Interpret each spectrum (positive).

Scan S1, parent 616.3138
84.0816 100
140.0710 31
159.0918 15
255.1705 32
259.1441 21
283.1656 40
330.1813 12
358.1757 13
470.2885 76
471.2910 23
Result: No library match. No confident formula. Small ions: 159.0918 C10H11N2+, 140.0710 C7H10NO2+, 84.0816 C5H10N+. Often a marker: 84.0816 (lysine or pipecolate immonium); isomers are possible. Retention time: 8.5 min.

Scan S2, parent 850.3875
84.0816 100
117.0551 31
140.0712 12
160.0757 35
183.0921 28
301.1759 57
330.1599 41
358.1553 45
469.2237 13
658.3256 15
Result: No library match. No confident formula. Small ions: 140.0712 C7H10NO2+, 117.0551 C5H9O3+, 84.0816 C5H10N+. Often a marker: 84.0816 (lysine or pipecolate immonium); isomers are possible. Retention time: 8.5 min.

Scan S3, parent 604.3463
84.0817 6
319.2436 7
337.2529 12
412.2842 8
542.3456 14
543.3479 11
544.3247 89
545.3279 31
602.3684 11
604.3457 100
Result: Ion formula probably C31H51NNaO9+. Retention time: 8.5 min.
Annotated peaks: 604.3457: C31H51NNaO9+ precursor; 544.3247: C29H47NNaO7+ (C2H4O2 lost); 542.3456: C30H49NNaO6+ (CH2O3 lost); 337.2529: C24H33O+; 319.2436: C24H31+; 84.0817: C5H10N+

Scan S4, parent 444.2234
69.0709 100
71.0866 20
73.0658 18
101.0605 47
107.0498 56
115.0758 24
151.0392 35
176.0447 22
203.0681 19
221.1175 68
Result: Likely formula C21H30O9 ([M+NH4]+, ion C21H34NO9+). This ion alone may not settle the call. Retention time: 8.6 min.
Annotated peaks: 221.1175: C13H17O3+; 151.0392: C8H7O3+; 115.0758: C6H11O2+; 107.0498: C7H7O+; 101.0605: C5H9O2+; 73.0658: C4H9O+; 71.0866: C5H11+; 69.0709: C5H9+

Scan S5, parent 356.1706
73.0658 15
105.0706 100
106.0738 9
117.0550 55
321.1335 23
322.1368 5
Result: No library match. Ranked ion formulas (unconfirmed): C17H26NO7+ (score 0.53, explains 77%). Top candidate: [M+NH4]+ of C17H22O7. If C17H26NO7+: fragments: 321.1335 C17H21O6+, 117.0550 C5H9O3+, 105.0706 C8H9+, 73.0658 C4H9O+. Neutral losses: H2O + NH3 to 321.1335. Retention time: 8.6 min.

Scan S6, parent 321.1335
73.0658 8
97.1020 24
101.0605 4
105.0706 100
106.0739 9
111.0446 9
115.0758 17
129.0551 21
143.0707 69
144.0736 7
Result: Likely formula C17H20O6 ([M+H]+, ion C17H21O6+). Retention time: 8.6 min.
Annotated peaks: 129.0551: C6H9O3+; 115.0758: C6H11O2+; 111.0446: C6H7O2+; 105.0706: C8H9+; 101.0605: C5H9O2+; 97.1020: C7H13+; 73.0658: C4H9O+

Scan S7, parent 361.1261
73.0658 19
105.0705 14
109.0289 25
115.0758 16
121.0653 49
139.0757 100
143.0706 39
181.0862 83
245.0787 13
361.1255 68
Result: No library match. Ranked ion formulas (unconfirmed): C17H22NaO7+ (score 0.10, explains 93%). Small ions: 121.0653 C8H9O+, 115.0758 C6H11O2+, 109.0289 C6H5O2+, 105.0705 C8H9+, 73.0658 C4H9O+. Retention time: 8.6 min.

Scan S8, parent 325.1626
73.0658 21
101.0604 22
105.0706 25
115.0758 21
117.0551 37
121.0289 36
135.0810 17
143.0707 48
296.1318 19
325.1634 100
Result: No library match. No confident formula. Small ions: 135.0810 C9H11O+, 117.0551 C5H9O3+, 115.0758 C6H11O2+, 105.0706 C8H9+, 101.0604 C5H9O2+, 73.0658 C4H9O+. Retention time: 8.6 min.

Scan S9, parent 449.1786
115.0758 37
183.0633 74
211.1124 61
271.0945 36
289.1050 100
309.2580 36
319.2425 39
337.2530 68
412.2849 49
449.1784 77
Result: Likely formula C21H30O9 ([M+Na]+, ion C21H30NaO9+). Retention time: 8.6 min.
Annotated peaks: 449.1784: C21H30NaO9+ precursor; 289.1050: C14H18NaO5+; 271.0945: C14H16NaO4+; 211.1124: C15H15O+; 183.0633: C7H12NaO4+; 115.0758: C6H11O2+

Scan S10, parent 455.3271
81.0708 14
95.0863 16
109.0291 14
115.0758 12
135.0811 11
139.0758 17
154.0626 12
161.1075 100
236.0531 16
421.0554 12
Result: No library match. Ranked ion formulas (unconfirmed): C28H43N2O3+ (score 0.38, explains 90%). Small ions: 161.1075 C10H13N2+, 135.0811 C9H11O+, 115.0758 C6H11O2+, 109.0291 C6H5O2+, 95.0863 C7H11+, 81.0708 C6H9+. Retention time: 8.6 min.

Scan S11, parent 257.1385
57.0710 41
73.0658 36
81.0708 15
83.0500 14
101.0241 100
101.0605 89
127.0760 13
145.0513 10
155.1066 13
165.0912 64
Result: Ion formula probably C13H21O5+. This spectrum alone may not be enough to confirm it. Retention time: 8.6 min.
Annotated peaks: 165.0912: C10H13O2+ (C3H8O3 lost); 155.1066: C9H15O2+; 127.0760: C7H11O2+; 101.0605: C5H9O2+; 101.0241: C4H5O3+; 83.0500: C5H7O+; 81.0708: C6H9+; 73.0658: C4H9O+; 57.0710: C4H9+

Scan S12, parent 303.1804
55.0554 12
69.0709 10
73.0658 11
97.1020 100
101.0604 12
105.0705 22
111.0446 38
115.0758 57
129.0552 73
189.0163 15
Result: Ion formula probably C15H27O6+. Retention time: 8.6 min.
Annotated peaks: 129.0552: C6H9O3+; 115.0758: C6H11O2+; 111.0446: C6H7O2+; 105.0705: C8H9+; 101.0604: C5H9O2+; 97.1020: C7H13+; 73.0658: C4H9O+; 69.0709: C5H9+; 55.0554: C4H7+

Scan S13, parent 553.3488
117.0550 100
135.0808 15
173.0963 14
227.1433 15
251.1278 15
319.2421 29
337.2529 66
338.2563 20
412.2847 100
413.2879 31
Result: Ion formula probably C29H49N2O8+. This ion alone may not settle the call. Retention time: 8.6 min.
Annotated peaks: 412.2847: C26H38NO3+; 251.1278: C14H19O4+; 227.1433: C16H19O+; 173.0963: C12H13O+; 135.0808: C9H11O+; 117.0550: C5H9O3+

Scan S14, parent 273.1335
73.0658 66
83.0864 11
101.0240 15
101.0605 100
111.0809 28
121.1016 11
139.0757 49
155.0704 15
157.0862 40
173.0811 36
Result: Ion formula probably C13H21O6+. This ion alone may not settle the call. Retention time: 8.6 min.
Annotated peaks: 173.0811: C8H13O4+; 157.0862: C8H13O3+; 155.0704: C8H11O3+; 139.0757: C8H11O2+; 121.1016: C9H13+; 111.0809: C7H11O+; 101.0605: C5H9O2+; 101.0240: C4H5O3+; 83.0864: C6H11+; 73.0658: C4H9O+

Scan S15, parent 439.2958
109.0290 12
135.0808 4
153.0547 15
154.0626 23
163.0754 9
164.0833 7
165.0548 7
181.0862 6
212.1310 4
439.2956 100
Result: [M+H]+ of C27H38N2O3; best candidate, uncertain: Veledimex, CCCC(N(NC(=O)c1cccc(OC)c1CC)C(=O)c1cc(C)cc(C)c1)C(C)(C)C. Retention time: 8.6 min.
Annotated peaks: 439.2956: C27H39N2O3+ precursor; 212.1310: C14H16N2+•; 181.0862: C10H13O3+; 165.0548: C9H9O3+; 164.0833: C10H12O2+•; 163.0754: C10H11O2+; 154.0626: C8H10O3+•; 153.0547: C8H9O3+; 135.0808: C9H11O+; 109.0290: C6H5O2+

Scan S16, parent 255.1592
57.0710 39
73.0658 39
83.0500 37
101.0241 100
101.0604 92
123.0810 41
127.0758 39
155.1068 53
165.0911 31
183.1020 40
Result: Likely formula C14H22O4 ([M+H]+, ion C14H23O4+). Retention time: 8.6 min.
Annotated peaks: 183.1020: C10H15O3+ (C4H8O lost); 165.0911: C10H13O2+ (C4H10O2 lost); 155.1068: C9H15O2+; 127.0758: C7H11O2+; 123.0810: C8H11O+; 101.0604: C5H9O2+; 101.0241: C4H5O3+; 83.0500: C5H7O+; 73.0658: C4H9O+; 57.0710: C4H9+

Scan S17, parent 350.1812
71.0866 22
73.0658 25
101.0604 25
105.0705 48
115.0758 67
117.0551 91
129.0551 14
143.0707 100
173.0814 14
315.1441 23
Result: Likely formula C15H24O8 ([M+NH4]+, ion C15H28NO8+). A better scan would help confirm this. Retention time: 8.6 min.
Annotated peaks: 315.1441: C15H23O7+ (H2O + NH3 lost); 173.0814: C8H13O4+; 129.0551: C6H9O3+; 117.0551: C5H9O3+; 115.0758: C6H11O2+; 105.0705: C8H9+; 101.0604: C5H9O2+; 73.0658: C4H9O+; 71.0866: C5H11+

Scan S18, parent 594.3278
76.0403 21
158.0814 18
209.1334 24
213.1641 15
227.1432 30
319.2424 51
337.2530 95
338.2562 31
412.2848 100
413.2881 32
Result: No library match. No confident formula. Retention time: 8.6 min.

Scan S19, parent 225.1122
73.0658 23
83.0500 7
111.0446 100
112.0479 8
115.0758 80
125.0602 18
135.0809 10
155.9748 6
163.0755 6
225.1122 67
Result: Likely formula C12H16O4 ([M+H]+, ion C12H17O4+). Retention time: 8.6 min.
Annotated peaks: 225.1122: C12H17O4+ precursor; 163.0755: C10H11O2+ (C2H6O2 lost); 135.0809: C9H11O+ (C3H6O3 lost); 125.0602: C7H9O2+; 115.0758: C6H11O2+; 111.0446: C6H7O2+; 83.0500: C5H7O+; 73.0658: C4H9O+

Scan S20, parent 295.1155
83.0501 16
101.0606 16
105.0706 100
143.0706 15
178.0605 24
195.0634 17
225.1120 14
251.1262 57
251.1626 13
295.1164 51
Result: Likely formula C13H20O6 ([M+Na]+, ion C13H20NaO6+). A better scan would help confirm this. Retention time: 8.6 min.
Annotated peaks: 295.1164: C13H20NaO6+ precursor; 251.1262: C12H20NaO4+ (CO2 lost); 225.1120: C12H17O4+ (CH3NaO2 lost); 195.0634: C8H12NaO4+; 105.0706: C8H9+; 101.0606: C5H9O2+; 83.0501: C5H7O+

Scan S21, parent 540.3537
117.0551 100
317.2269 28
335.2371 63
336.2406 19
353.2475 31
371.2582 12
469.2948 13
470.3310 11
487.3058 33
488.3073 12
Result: Likely formula C29H46O8 ([M+NH4]+, ion C29H50NO8+). Retention time: 8.6 min.

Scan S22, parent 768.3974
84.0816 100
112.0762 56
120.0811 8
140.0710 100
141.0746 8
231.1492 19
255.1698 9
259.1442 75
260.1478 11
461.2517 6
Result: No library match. No confident formula. Small ions: 140.0710 C7H10NO2+, 120.0811 C8H10N+, 112.0762 C6H10NO+, 84.0816 C5H10N+. Often a marker: 84.0816 (lysine or pipecolate immonium); isomers are possible. Retention time: 8.6 min.

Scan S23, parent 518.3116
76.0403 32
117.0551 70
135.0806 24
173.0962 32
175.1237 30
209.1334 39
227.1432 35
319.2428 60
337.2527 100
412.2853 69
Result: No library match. No confident formula. Small ions: 117.0551 C5H9O3+, 76.0403 C2H6NO2+. Retention time: 8.6 min.

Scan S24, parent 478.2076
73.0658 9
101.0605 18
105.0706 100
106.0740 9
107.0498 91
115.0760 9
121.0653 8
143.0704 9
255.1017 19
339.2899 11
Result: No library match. No confident formula. Small ions: 121.0653 C8H9O+, 115.0760 C6H11O2+, 107.0498 C7H7O+, 105.0706 C8H9+, 101.0605 C5H9O2+, 73.0658 C4H9O+. Retention time: 8.6 min.

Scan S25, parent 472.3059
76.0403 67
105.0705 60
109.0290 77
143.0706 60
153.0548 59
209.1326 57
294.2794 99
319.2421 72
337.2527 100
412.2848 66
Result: Likely formula C28H45NO7 ([M+H-2H2O]+, ion C28H42NO5+). Likely class: Steroids and steroid derivatives. Retention time: 8.6 min.
Annotated peaks: 412.2848: C26H38NO3+ (C2H4O2 lost); 337.2527: C24H33O+; 319.2421: C24H31+; 294.2794: C19H36NO+; 209.1326: C16H17+; 153.0548: C8H9O3+; 109.0290: C6H5O2+; 105.0705: C8H9+; 76.0403: C2H6NO2+

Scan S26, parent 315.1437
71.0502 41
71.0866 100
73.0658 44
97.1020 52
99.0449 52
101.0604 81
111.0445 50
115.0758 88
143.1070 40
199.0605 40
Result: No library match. No confident formula. Small ions: 143.1070 C8H15O2+, 115.0758 C6H11O2+, 111.0445 C6H7O2+, 101.0604 C5H9O2+, 99.0449 C5H7O2+, 97.1020 C7H13+. Retention time: 8.7 min.

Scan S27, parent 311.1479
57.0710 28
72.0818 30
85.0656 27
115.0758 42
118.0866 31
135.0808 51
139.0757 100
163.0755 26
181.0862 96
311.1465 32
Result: Ion formula probably C14H24NaO6+. This ion alone may not settle the call. Retention time: 8.7 min.
Annotated peaks: 311.1465: C14H24NaO6+ precursor; 181.0862: C10H13O3+; 163.0755: C10H11O2+; 139.0757: C8H11O2+; 135.0808: C9H11O+; 115.0758: C6H11O2+; 85.0656: C5H9O+; 57.0710: C4H9+

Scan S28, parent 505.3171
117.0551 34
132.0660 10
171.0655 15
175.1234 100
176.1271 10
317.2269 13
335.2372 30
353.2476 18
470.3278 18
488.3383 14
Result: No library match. No confident formula. Small ions: 132.0660 C5H10NO3+, 117.0551 C5H9O3+. Retention time: 8.7 min.

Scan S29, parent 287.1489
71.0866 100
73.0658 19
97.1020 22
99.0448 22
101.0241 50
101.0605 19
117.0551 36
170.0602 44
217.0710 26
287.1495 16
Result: Ion formula probably C14H23O6+. This spectrum alone may not be enough to confirm it. Retention time: 8.7 min.
Ranked candidates for C14H22O6 [M+H]+: 35% C=C(C)C(=O)OCCOCCOCCOC(=O)C(=C)C; 65% not listed
Annotated peaks: 287.1495: C14H23O6+ precursor; 217.0710: C9H13O6+ (C5H10 lost); 117.0551: C5H9O3+; 101.0605: C5H9O2+; 101.0241: C4H5O3+; 99.0448: C5H7O2+; 97.1020: C7H13+; 73.0658: C4H9O+; 71.0866: C5H11+

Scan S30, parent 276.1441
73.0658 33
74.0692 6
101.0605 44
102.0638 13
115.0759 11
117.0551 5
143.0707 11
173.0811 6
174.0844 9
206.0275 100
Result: Ion formula probably C12H22NO6+. A better scan would help confirm this. Much of the strong signal is not assigned to this ion. Retention time: 8.7 min.

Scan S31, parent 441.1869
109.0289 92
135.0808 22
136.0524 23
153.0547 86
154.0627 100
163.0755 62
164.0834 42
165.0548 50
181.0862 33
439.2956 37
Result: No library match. Ranked ion formulas (unconfirmed): C20H29N2O9+ (score 0.31, explains 89%); C18H34O10P+ (score 0.29, explains 85%). Small ions: 135.0808 C9H11O+, 109.0289 C6H5O2+. Retention time: 8.7 min.

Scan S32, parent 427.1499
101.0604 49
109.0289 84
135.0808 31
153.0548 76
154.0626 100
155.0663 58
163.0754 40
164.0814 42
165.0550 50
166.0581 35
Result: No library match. Ranked ion formulas (unconfirmed): C22H23N2O7+ (score 0.76, explains 95%). Top candidate: [M+H]+ of C22H22N2O7. If C22H23N2O7+: fragments: 165.0550 C9H9O3+, 163.0754 C10H11O2+, 155.0663 C3H11N2O5+, 153.0548 C8H9O3+, 135.0808 C9H11O+, 109.0289 C6H5O2+, 101.0604 C5H9O2+. Retention time: 8.7 min.

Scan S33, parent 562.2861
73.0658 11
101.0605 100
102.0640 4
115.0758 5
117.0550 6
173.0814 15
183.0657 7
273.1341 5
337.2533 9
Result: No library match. Ranked ion formulas (unconfirmed): C26H44NO12+ (score 0.62, explains 80%). If C26H44NO12+: main product ions: 337.2533 C24H33O+, 273.1341 C13H21O6+, 183.0657 C9H11O4+, 173.0814 C8H13O4+, 117.0550 C5H9O3+, 115.0758 C6H11O2+, 101.0605 C5H9O2+, 73.0658 C4H9O+. Retention time: 8.7 min.

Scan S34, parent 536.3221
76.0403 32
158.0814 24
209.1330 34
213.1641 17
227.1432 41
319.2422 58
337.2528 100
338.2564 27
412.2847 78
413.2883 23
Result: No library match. No confident formula. Small ions: 76.0403 C2H6NO2+. Retention time: 8.7 min.

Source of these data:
Organism or sample type: Fusarium fujikuroi
Instrument: Q Exactive
Treatment: unconditioned medium control
Material: culture extract
Medium: high-nitrogen ICI medium (60 mM NH4NO3)
Project: Fusarium
Tags: Co-Culture 10% ICI 100% ICI
Repository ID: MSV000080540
